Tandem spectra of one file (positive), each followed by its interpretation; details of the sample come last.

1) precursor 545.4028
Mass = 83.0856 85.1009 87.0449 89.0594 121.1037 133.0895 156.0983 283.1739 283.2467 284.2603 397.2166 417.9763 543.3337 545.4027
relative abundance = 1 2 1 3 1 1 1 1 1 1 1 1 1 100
The ion is C28H58NaO8+. Another ion of the same compound would help confirm this. Retention 420 s.

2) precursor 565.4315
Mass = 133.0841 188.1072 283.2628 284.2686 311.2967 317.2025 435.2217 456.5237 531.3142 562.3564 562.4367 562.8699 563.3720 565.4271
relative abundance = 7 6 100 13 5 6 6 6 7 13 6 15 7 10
annotation = - - [C18H35O2+] - - - - - - - - - - [precursor]
Best ion formula, uncertain: C30H61O9+. (p = 0.80). Retention 443 s.
Candidates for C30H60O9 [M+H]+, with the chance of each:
6% CCCCCCCCCCCCCCCC(=O)OCCOCCOCCOCCOCCOCCOCCO
4% C=C(COCCOCCOCCOCCOCCOCCO)OCOCCCCCCCCCCCCCC
90% none of these

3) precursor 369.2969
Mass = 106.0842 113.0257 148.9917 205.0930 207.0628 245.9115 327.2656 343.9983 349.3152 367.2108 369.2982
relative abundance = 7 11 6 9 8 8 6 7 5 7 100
The ion is C20H42NaO4+. Another ion of the same compound would help confirm this. Retention 431 s.

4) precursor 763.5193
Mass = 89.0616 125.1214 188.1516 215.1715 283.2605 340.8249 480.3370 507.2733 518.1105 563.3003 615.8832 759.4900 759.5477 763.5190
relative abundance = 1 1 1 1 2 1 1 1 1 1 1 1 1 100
Best ion formula, uncertain: C38H76NaO13+. Another ion of the same compound would help confirm this. Retention 437 s.

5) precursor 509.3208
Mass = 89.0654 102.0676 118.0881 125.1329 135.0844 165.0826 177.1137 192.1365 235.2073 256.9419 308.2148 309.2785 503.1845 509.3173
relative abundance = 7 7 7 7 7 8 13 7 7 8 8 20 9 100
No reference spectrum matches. No confident formula. By mass alone: 125.1329 C9H17+. Retention 428 s.

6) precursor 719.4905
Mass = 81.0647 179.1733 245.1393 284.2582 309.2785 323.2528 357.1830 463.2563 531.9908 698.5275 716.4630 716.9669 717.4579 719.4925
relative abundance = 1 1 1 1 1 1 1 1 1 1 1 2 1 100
Best ion formula, uncertain: C36H72NaO12+. This scan alone may not settle the call. Retention 439 s.

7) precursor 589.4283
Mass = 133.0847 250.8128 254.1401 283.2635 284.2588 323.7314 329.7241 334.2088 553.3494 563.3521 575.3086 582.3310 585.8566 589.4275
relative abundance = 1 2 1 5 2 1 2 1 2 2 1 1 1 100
The ion is C30H62NaO9+. Another ion of the same compound would help confirm this. Retention 418 s.

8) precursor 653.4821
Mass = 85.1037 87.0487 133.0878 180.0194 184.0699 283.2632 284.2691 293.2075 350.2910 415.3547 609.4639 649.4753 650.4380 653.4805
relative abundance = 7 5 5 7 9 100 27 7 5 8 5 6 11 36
annotation = - - - - - [C18H35O2+] - - - - - - - [precursor]
Best ion formula, uncertain: C34H69O11+. This scan alone may not settle the call. (p = 0.80). Retention 440 s.

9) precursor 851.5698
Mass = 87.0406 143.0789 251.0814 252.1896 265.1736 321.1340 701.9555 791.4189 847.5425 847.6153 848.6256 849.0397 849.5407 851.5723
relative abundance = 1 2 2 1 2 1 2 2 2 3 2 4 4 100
Best ion formula, uncertain: C42H84NaO15+. Another ion of the same compound would help confirm this. Retention 436 s.

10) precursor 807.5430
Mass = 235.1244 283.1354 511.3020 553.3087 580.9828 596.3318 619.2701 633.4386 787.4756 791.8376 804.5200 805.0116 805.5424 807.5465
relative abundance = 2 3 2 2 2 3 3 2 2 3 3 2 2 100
Best ion formula, uncertain: C40H80NaO14+. Another ion of the same compound would help confirm this. Retention 436 s.

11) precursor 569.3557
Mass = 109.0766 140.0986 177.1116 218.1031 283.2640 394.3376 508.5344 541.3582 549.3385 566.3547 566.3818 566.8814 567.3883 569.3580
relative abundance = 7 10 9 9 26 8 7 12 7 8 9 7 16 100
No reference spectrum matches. No confident formula. Losses from the precursor: CO to 541.3582. Retention 430 s.

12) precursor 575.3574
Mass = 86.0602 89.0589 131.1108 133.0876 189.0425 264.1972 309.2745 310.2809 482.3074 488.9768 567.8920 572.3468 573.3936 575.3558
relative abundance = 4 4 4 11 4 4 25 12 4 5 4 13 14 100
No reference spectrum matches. No confident formula. By mass alone: 89.0589 C4H9O2+, 86.0602 C4H8NO+. Commonly read as 89.0589 (polyethylene glycol unit), though other structures fit. Retention 424 s.

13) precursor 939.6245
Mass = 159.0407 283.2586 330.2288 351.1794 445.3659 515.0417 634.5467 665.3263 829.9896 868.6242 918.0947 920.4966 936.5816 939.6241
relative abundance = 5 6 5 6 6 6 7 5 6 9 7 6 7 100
Best ion formula, uncertain: C46H92NaO17+. This scan alone may not settle the call. Retention 433 s.

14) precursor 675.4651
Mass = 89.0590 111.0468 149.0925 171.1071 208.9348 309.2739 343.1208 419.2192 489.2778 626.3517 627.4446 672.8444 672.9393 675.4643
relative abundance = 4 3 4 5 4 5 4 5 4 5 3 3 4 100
Best ion formula, uncertain: C34H68NaO11+. This scan alone may not settle the call. Retention 439 s.

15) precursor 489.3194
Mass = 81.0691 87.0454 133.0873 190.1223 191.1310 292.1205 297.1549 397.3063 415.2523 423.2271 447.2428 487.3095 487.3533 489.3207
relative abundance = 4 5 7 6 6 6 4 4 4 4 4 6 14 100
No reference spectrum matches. No confident formula. By mass alone: 81.0691 C6H9+. Retention 419 s.

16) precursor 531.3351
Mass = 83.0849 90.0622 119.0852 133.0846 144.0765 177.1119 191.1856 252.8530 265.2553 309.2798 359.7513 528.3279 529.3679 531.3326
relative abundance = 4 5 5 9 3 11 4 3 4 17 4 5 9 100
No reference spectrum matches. No confident formula. By mass alone: 144.0765 C5H10N3O2+, 119.0852 C9H11+, 83.0849 C6H11+. Retention 426 s.

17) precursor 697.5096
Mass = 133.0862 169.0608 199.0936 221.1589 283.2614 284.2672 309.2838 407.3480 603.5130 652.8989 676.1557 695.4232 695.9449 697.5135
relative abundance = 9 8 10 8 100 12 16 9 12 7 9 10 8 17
annotation = [C6H13O3+] - - - [C18H35O2+] - - - - - - - - [precursor]
Best ion formula, uncertain: C36H73O12+. (p = 0.70). Retention 439 s.
Candidates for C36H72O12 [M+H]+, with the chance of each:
14% CCCCCCCCCCCCCCCC(=O)OCCOCCOCCOCCOCCOCCOCCOCCOCCOCCO
86% none of these

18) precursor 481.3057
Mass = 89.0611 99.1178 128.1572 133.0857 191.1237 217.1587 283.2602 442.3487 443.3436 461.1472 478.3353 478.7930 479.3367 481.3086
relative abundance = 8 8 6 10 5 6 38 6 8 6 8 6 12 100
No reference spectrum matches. No confident formula. By mass alone: 133.0857 C6H13O3+. Commonly read as 133.0857 (polyethylene glycol unit), though other structures fit. Retention 434 s.

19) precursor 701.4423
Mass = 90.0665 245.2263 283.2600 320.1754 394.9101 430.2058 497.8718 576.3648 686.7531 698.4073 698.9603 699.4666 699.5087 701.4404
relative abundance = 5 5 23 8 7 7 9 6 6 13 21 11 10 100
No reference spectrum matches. No confident formula. Retention 425 s.

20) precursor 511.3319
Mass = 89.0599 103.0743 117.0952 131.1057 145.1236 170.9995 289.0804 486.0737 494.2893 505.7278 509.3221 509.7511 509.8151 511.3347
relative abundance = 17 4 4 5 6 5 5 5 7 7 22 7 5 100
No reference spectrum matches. No confident formula. By mass alone: 89.0599 C4H9O2+. Commonly read as 89.0599 (polyethylene glycol unit), though other structures fit. Retention 418 s.

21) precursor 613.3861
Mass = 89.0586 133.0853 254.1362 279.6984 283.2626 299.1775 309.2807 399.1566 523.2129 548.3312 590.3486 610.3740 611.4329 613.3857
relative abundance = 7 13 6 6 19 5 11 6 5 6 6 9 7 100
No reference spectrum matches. No confident formula. Retention 427 s.

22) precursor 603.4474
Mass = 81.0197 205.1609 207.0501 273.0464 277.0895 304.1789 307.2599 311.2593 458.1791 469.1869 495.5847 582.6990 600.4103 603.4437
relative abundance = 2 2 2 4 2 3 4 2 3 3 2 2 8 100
Best ion formula, uncertain: C31H64NaO9+. Another ion of the same compound would help confirm this. Retention 433 s.

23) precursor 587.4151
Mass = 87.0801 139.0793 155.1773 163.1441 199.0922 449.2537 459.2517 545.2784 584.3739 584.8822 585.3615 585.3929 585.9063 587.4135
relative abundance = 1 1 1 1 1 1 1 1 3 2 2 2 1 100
Best ion formula, uncertain: C30H60NaO9+. This scan alone may not settle the call. Retention 444 s.

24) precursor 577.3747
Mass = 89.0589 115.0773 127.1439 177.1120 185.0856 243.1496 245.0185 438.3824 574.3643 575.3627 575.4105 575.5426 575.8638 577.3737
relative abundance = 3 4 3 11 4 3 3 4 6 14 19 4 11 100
Best ion formula, uncertain: C33H53O8+. This scan alone may not settle the call. Retention 413 s.

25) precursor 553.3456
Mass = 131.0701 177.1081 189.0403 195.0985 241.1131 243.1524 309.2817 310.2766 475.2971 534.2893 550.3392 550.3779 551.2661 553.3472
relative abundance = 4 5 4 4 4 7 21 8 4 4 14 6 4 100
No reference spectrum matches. No confident formula. Losses from the precursor: C6H6 to 475.2971. By mass alone: 131.0701 C6H11O3+. Retention 425 s.

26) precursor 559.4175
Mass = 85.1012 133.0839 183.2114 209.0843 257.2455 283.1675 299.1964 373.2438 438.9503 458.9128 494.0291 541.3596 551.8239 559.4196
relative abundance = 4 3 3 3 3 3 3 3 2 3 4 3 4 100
Best ion formula, uncertain: C29H60NaO8+. This scan alone may not settle the call. Retention 437 s.

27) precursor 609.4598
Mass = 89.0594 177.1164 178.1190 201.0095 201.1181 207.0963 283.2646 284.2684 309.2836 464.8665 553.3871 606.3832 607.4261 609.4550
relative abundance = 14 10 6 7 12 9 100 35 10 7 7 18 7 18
Best ion formula, uncertain: C32H65O10+. This scan alone may not settle the call. Retention 442 s.

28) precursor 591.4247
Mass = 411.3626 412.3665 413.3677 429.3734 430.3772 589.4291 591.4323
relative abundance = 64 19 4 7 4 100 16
Likely formula C35H58O7 ([M+H]+, ion C35H59O7+). Retention 424 s.

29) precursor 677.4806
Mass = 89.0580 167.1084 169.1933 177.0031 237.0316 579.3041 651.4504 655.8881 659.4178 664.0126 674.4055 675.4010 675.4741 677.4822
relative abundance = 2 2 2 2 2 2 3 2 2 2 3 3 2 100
Best ion formula, uncertain: C34H70NaO11+. Another ion of the same compound would help confirm this. Retention 415 s.
